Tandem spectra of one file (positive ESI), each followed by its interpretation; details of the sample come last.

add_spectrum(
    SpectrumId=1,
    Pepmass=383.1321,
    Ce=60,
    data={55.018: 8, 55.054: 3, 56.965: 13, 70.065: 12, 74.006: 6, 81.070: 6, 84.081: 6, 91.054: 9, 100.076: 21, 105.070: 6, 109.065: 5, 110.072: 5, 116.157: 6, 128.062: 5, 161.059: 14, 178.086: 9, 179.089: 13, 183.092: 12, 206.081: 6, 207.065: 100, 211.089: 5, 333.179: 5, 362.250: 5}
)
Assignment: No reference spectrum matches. No formula scored well. By mass alone: 110.072 C5H8N3+, 109.065 C7H9O+, 105.070 C8H9+, 100.076 C5H10NO+, 91.054 C7H7+, 84.081 C5H10N+, 81.070 C6H9+, 70.065 C4H8N+, 55.018 C3H3O+.

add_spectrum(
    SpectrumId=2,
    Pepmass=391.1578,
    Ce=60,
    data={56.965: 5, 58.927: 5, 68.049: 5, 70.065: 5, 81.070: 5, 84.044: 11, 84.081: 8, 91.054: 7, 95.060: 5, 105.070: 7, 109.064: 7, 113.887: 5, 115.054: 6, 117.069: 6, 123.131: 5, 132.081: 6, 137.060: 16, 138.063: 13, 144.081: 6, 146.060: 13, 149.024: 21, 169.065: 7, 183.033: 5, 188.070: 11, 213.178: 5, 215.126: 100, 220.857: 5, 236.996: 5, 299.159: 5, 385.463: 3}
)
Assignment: Likely formula C15H28O10 ([M+Na]+, ion C15H28NaO10+). This scan alone may not settle the call. Estimated probability 0.87.
Annotated peaks: 81.070 = C6H9+; 91.054 = C7H7+; 105.070 = C8H9+; 115.054 = C9H7+; 117.069 = C9H9+; 137.060 = C8H9O2+; 149.024 = C8H5O3+; 169.065 = C12H9O+; 215.126 = C9H20NaO4+

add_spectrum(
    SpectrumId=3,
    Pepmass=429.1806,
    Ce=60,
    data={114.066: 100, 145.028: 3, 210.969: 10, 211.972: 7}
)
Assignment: Tentative composition C18H29N4O6S+. This ion alone may not settle the call. Estimated probability 0.81.
Annotated peaks: 114.066 = C4H8N3O+

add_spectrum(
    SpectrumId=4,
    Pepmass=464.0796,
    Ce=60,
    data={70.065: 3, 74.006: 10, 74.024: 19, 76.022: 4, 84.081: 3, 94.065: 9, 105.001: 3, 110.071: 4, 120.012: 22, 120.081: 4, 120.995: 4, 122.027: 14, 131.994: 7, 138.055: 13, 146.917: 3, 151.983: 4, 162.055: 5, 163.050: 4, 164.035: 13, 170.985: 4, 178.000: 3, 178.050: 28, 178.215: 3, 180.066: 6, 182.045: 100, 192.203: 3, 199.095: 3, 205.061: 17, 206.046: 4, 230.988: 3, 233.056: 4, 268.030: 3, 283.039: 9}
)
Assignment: Likely formula C16H21N3O9S2 ([M+H]+, ion C16H22N3O9S2+). This scan alone may not settle the call. Estimated probability 0.70.
Annotated peaks: 74.006 = C2H4NS+; 74.024 = C2H4NO2+; 76.022 = C2H6NS+; 94.065 = C6H8N+; 110.071 = C5H8N3+; 120.012 = C3H6NO2S+; 120.081 = C8H10N+; 122.027 = C3H8NO2S+; 138.055 = C7H8NO2+; 162.055 = C9H8NO2+; 163.050 = C8H7N2O2+; 164.035 = C8H6NO3+; 170.985 = C5H3N2O3S+; 178.050 = C9H8NO3+; 180.066 = C9H10NO3+; 182.045 = C8H8NO4+; 205.061 = C10H9N2O3+; 206.046 = C10H8NO4+; 283.039 = C11H11N2O5S+

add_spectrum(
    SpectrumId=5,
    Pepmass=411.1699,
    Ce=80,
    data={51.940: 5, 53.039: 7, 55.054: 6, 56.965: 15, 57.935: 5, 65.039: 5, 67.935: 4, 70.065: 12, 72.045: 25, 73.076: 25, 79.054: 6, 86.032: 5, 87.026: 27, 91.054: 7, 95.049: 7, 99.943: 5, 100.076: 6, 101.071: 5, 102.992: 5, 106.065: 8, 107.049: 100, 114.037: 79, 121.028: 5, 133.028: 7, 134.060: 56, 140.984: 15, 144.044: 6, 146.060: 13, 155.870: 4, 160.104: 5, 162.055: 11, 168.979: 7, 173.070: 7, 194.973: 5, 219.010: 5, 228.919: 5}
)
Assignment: Likely formula C18H26N4O5S ([M+H]+, ion C18H27N4O5S+). Estimated probability 0.81.
Annotated peaks: 53.039 = C4H5+; 55.054 = C4H7+; 65.039 = C5H5+; 70.065 = C4H8N+; 72.045 = C3H6NO+; 73.076 = C3H9N2+; 79.054 = C6H7+; 87.026 = C4H7S+; 91.054 = C7H7+; 95.049 = C6H7O+; 100.076 = C5H10NO+; 101.071 = C4H9N2O+; 106.065 = C7H8N+; 107.049 = C7H7O+; 114.037 = C5H8NS+; 121.028 = C7H5O2+; 133.028 = C8H5O2+; 134.060 = C8H8NO+; 146.060 = C9H8NO+; 162.055 = C9H8NO2+

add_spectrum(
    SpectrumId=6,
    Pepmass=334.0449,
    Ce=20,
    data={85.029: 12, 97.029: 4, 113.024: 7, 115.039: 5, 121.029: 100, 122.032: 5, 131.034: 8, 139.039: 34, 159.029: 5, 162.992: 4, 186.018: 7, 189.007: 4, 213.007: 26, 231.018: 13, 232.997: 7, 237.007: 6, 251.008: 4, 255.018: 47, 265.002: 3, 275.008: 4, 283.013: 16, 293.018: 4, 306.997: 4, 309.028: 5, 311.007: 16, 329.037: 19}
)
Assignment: Probably not a sample metabolite as such: calcium adduct ion, CaC10H16NO9+. Estimated probability 0.53.

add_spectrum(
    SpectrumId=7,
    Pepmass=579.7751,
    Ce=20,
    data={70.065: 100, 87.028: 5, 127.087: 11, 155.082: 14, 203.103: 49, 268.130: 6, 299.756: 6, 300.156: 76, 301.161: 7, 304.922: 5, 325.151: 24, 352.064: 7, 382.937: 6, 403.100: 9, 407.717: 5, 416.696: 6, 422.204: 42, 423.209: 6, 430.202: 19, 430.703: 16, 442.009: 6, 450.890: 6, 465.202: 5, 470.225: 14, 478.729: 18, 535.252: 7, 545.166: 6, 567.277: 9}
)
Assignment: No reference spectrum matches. No formula scored well. By mass alone: 155.082 C7H11N2O2+, 127.087 C6H11N2O+, 70.065 C4H8N+. Commonly read as 70.065 (proline immonium), though other structures fit.

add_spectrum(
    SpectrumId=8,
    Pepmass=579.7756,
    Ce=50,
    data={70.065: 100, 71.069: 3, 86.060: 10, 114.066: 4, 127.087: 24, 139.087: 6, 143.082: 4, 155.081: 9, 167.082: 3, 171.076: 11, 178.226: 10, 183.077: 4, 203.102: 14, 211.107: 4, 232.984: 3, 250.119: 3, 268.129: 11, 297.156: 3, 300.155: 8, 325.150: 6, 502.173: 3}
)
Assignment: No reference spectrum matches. No formula scored well. By mass alone: 171.076 C7H11N2O3+, 155.081 C7H11N2O2+, 139.087 C7H11N2O+, 127.087 C6H11N2O+, 86.060 C4H8NO+, 70.065 C4H8N+. Commonly read as 70.065 (proline immonium), though other structures fit.

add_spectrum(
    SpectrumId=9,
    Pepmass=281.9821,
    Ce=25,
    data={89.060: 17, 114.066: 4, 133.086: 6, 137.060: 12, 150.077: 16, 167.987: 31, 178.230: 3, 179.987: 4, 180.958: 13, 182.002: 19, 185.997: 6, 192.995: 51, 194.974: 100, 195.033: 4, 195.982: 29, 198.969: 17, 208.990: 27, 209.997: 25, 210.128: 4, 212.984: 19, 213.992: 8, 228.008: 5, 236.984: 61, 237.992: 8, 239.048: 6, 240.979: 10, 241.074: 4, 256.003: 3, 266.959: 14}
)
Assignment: Probably not a sample metabolite as such: iron adduct ion, FeC10H10O6+. Estimated probability 0.84.

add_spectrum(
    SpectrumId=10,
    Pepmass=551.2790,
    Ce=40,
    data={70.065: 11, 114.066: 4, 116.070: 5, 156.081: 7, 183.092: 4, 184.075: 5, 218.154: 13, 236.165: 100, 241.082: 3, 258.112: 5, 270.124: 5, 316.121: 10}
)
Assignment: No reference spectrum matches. No formula scored well. By mass alone: 156.081 C11H10N+, 116.070 C5H10NO2+, 70.065 C4H8N+.

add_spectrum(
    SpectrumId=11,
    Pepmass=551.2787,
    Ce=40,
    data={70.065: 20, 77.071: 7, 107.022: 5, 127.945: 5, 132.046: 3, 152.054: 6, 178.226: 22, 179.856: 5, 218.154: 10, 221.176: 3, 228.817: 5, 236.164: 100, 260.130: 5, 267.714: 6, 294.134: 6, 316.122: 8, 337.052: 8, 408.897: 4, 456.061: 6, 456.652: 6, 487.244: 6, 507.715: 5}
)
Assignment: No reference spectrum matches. No formula scored well. By mass alone: 77.071 C2H9N2O+, 70.065 C4H8N+. Commonly read as 70.065 (proline immonium), though other structures fit.

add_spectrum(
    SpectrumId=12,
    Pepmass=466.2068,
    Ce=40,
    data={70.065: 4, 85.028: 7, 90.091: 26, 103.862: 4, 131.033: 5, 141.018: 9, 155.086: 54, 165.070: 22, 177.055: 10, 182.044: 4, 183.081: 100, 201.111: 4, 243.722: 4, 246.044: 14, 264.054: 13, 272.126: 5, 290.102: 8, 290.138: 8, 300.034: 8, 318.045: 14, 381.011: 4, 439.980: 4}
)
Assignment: Tentative composition C23H32NO9+. This scan alone may not settle the call. Estimated probability 0.85.
Annotated peaks: 85.028 = C4H5O2+; 90.091 = C4H12NO+; 131.033 = C5H7O4+; 141.018 = C6H5O4+; 155.086 = C12H11+; 165.070 = C13H9+; 177.055 = C10H9O3+; 182.044 = C8H8NO4+; 183.081 = C13H11O+; 290.102 = C15H16NO5+

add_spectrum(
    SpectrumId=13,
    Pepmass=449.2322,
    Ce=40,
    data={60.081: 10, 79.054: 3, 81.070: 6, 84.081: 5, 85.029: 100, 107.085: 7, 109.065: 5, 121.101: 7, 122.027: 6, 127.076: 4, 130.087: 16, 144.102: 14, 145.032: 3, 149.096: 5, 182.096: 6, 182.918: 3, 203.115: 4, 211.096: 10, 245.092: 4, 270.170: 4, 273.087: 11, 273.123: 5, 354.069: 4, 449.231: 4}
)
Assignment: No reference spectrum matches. Ranked ion formulas (unconfirmed): C20H37N2O7S+ (score 0.22, explains 84%). By mass alone: 144.102 C7H14NO2+, 130.087 C6H12NO2+, 121.101 C9H13+, 109.065 C7H9O+, 107.085 C8H11+, 85.029 C4H5O2+, 84.081 C5H10N+, 81.070 C6H9+, 60.081 C3H10N+. Commonly read as 85.029 (the acylcarnitine marker), though other structures fit.

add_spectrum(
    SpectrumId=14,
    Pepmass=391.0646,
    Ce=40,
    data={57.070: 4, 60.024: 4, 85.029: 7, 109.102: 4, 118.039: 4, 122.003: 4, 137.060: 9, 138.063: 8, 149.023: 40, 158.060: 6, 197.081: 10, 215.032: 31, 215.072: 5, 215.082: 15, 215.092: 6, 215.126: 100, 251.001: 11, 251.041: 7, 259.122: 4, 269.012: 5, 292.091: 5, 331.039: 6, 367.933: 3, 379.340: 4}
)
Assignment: Composition C16H16NaO10+; not identified further. This scan alone may not settle the call.

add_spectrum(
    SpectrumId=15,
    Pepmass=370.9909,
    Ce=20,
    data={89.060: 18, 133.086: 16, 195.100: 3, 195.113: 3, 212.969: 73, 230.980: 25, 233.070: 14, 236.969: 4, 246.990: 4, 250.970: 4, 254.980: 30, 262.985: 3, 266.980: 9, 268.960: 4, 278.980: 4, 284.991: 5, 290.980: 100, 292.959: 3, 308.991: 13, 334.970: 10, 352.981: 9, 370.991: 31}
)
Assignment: Likely inorganic or metal-containing ion. Estimated probability 0.80.

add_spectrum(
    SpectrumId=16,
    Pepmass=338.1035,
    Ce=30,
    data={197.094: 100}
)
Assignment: Tentative composition C14H21NNaO5S+. This ion alone may not settle the call. Estimated probability 0.89.
Annotated peaks: 197.094 = C12H14NaO+

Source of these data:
Organism listed for the study: Homo sapiens
Dataset: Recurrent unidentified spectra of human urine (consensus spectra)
